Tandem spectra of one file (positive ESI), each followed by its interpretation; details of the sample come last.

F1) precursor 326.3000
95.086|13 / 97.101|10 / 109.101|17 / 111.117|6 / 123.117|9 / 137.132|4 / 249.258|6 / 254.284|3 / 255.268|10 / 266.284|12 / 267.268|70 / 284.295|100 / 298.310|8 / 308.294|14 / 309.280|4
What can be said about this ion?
Small ions: 123.117 C9H15+, 111.117 C8H15+, 109.101 C8H13+, 97.101 C7H13+, 95.086 C7H11+. RT 25.0 min.

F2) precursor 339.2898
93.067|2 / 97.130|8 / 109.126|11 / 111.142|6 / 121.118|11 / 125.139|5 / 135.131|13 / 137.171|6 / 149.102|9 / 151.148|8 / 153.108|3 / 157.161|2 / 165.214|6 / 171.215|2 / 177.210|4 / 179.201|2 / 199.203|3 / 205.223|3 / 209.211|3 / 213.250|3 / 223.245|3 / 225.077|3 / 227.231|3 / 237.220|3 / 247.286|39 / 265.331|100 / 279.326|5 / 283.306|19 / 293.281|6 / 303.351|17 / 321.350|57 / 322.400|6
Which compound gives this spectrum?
Composition C21H39O3+; not identified further. A better scan would help confirm this. Much of the strong signal is not assigned to this ion. RT 25.0 min.

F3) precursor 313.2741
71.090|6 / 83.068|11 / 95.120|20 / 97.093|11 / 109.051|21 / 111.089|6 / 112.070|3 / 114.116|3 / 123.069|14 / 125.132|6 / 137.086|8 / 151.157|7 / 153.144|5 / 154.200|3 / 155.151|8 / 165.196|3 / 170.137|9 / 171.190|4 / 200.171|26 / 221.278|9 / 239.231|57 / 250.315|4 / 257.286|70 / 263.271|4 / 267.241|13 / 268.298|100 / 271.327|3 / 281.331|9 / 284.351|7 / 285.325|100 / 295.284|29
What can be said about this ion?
Composition C19H37O3+; not identified further. A better scan would help confirm this. Much of the strong signal is not assigned to this ion. RT 24.7 min.

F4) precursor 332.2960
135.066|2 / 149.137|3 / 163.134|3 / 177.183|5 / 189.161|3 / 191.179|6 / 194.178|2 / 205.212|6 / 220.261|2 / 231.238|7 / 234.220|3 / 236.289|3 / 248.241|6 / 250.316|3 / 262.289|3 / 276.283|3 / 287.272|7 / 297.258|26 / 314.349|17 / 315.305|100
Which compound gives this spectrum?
Composition C22H38NO+; not identified further. A better scan would help confirm this. Much of the strong signal is not assigned to this ion. RT 24.8 min.

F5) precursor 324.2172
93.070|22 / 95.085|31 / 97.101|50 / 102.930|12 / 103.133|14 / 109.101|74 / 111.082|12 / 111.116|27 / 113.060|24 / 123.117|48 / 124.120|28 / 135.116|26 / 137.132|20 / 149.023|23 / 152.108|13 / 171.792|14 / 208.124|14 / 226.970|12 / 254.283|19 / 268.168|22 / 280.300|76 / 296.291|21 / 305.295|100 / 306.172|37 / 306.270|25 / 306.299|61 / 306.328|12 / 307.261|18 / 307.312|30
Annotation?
Tentative composition C18H30NO4+. RT 25.3 min.

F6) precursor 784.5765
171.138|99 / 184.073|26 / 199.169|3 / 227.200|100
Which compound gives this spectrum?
[M+NH4]+ of C40H78O13; probably CCCCCCCCCCCC(=O)OCCOCCOCCOCCOCCOCCOCCOCCOCCOCCOC(=O)CCCCCCC or a near isomer. Class: Glycerolipids. (p = 0.72). RT 25.2 min.
Peak formulas, by exact mass: 227.200: C14H27O2+; 184.073: C9H12O4+•; 171.138: C10H19O2+
Possible structures for C40H78O13 [M+NH4]+ (probability): CCCCCCCCCCCC(=O)OCCOCCOCCOCCOCCOCCOCCOCCOCCOCCOC(=O)CCCCCCC (72%); CCCCCCCCCCCC(=O)OCCOCCOCCOCCOCCOCCOCCOCCOCCOCCOC(=O)C(CC)CCCC (5%); not listed (23%)

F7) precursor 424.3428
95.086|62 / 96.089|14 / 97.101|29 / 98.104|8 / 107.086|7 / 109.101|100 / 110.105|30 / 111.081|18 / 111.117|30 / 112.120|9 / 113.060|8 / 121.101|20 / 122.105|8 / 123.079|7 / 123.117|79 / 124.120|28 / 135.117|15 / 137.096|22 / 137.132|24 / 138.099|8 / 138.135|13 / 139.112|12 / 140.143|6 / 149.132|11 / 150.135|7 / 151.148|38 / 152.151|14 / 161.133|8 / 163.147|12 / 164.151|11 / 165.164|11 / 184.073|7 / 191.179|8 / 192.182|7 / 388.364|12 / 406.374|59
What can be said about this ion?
Tentative composition C25H46NO4+. (p = 0.88). RT 24.8 min.
Peak formulas, by exact mass: 191.179: C14H23+; 165.164: C12H21+; 163.147: C12H19+; 161.133: C12H17+; 151.148: C11H19+; 149.132: C11H17+; 139.112: C9H15O+; 137.132: C10H17+; 137.096: C9H13O+; 135.117: C10H15+; 123.117: C9H15+; 121.101: C9H13+; 113.060: C6H9O2+; 111.117: C8H15+; 111.081: C7H11O+; 109.101: C8H13+; 107.086: C8H11+; 97.101: C7H13+; 95.086: C7H11+
Possible structures for C25H42O4 [M+NH4]+ (probability): C=C1CCCC2C1(C)CCC(C)C2(C)CCC1(C)CCC(C(C)C(=O)OC)OO1 (11%); Diacarnoxide d, COC(=O)C(C)C1CCC(C)(CCCC(C)=CCC2C(C)=CCCC2(C)C)OO1 (5%); COC(=O)C(C)C1CCC(C)(CCC=C(C)CCC2=C(C)CCCC2(C)C)OO1 (3%); not listed (81%)

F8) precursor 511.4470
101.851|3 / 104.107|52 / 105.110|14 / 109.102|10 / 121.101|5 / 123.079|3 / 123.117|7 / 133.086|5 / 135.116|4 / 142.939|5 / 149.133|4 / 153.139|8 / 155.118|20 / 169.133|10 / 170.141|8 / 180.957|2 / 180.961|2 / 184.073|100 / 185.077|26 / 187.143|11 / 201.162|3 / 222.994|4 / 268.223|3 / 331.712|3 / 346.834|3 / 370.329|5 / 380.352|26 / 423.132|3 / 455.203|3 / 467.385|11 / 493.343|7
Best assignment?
Small ions: 153.139 C9H17N2+, 123.117 C9H15+, 121.101 C9H13+, 109.102 C8H13+, 104.107 C5H14NO+. Commonly read as 104.107 (choline), though other structures fit. RT 24.9 min.

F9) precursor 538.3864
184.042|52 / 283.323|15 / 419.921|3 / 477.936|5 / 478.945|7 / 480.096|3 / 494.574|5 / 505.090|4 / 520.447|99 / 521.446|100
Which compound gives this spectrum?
Tentative composition C27H57NO7P+. Much of the strong signal is not assigned to this ion. RT 24.9 min.

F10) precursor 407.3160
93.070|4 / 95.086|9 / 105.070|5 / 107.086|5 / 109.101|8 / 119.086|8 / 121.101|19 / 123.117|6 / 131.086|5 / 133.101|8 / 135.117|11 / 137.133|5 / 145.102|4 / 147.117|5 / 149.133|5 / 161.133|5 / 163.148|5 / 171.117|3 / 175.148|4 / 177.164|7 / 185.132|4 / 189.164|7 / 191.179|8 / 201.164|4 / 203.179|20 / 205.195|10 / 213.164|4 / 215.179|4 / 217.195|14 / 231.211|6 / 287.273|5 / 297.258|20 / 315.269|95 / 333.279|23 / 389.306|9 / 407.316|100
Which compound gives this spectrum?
Ion C25H43O4+, likely [M+H]+ of C25H42O4; structure open. (p = 0.98). RT 24.8 min.
Peak formulas, by exact mass: 407.316: C25H43O4+ precursor; 389.306: C25H41O3+ (H2O lost); 333.279: C22H37O2+ (C3H6O2 lost); 315.269: C22H35O+ (C3H8O3 lost); 297.258: C22H33+; 287.273: C21H35+; 231.211: C17H27+; 217.195: C16H25+; 215.179: C16H23+; 205.195: C15H25+; 203.179: C15H23+; 201.164: C15H21+; 191.179: C14H23+; 189.164: C14H21+; 185.132: C14H17+; 177.164: C13H21+; 175.148: C13H19+; 163.148: C12H19+; 161.133: C12H17+; 149.133: C11H17+; 147.117: C11H15+; 137.133: C10H17+; 135.117: C10H15+; 133.101: C10H13+; 131.086: C10H11+; 123.117: C9H15+; 121.101: C9H13+; 119.086: C9H11+; 109.101: C8H13+; 107.086: C8H11+; 105.070: C8H9+; 95.086: C7H11+

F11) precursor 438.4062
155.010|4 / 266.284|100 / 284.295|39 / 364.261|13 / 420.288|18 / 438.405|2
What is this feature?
Candidate ion formulas, none certain: C26H52N3O2+, score 0.12. RT 24.8 min.

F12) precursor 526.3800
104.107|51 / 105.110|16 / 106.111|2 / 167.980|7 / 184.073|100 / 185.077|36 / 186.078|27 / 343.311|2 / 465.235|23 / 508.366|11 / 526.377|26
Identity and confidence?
Tentative composition C26H55NO7P+. What was isolated is the M+2 isotope of that ion. (p = 0.67). RT 24.6 min.

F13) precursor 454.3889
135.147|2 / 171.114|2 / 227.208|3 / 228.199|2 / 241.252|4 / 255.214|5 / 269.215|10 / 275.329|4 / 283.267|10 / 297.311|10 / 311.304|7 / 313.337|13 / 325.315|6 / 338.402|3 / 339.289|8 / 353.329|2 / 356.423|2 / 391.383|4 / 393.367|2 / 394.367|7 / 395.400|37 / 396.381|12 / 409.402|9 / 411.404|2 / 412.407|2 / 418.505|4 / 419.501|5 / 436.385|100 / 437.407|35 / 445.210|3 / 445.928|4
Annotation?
Tentative composition C27H52NO4+. RT 24.7 min.

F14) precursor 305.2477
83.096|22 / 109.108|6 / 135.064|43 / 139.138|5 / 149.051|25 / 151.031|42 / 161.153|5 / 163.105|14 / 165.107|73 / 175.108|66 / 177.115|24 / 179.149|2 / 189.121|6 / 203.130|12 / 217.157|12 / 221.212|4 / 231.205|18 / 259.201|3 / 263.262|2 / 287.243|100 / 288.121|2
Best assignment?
Tentative composition C20H33O2+. Much of the strong signal is not assigned to this ion. RT 25.2 min.

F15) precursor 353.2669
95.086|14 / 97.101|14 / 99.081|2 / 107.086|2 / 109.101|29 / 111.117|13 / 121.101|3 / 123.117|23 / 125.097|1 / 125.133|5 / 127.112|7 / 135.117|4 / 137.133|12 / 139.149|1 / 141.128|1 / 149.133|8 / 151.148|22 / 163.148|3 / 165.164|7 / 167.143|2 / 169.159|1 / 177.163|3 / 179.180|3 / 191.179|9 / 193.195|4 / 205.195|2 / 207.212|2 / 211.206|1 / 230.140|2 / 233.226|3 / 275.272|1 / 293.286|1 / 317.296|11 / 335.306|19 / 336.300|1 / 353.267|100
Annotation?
Tentative composition C21H37O4+. The call may need more than this one scan. (p = 0.61). RT 24.7 min.
Peak formulas, by exact mass: 353.267: C21H37O4+ precursor; 233.226: C17H29+; 207.212: C15H27+; 205.195: C15H25+; 193.195: C14H25+; 191.179: C14H23+; 179.180: C13H23+; 177.163: C13H21+; 169.159: C11H21O+; 167.143: C11H19O+; 165.164: C12H21+; 163.148: C12H19+; 151.148: C11H19+; 149.133: C11H17+; 141.128: C9H17O+; 137.133: C10H17+; 135.117: C10H15+; 127.112: C8H15O+; 125.133: C9H17+; 125.097: C8H13O+; 123.117: C9H15+; 121.101: C9H13+; 111.117: C8H15+; 109.101: C8H13+; 107.086: C8H11+; 99.081: C6H11O+; 97.101: C7H13+; 95.086: C7H11+

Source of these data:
Sample origin: Mus musculus; MERS coronavirus
Acquired on: LTQ Orbitrap Velos
Material: lung
Strain: C57BL/6J-hDPP4
Time: day 7
Method: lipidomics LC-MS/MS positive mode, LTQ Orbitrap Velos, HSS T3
Dose: 5x10^6 pfu
Treatment: icMERS-CoV MA1 infection, 5x10^6 pfu
Dataset: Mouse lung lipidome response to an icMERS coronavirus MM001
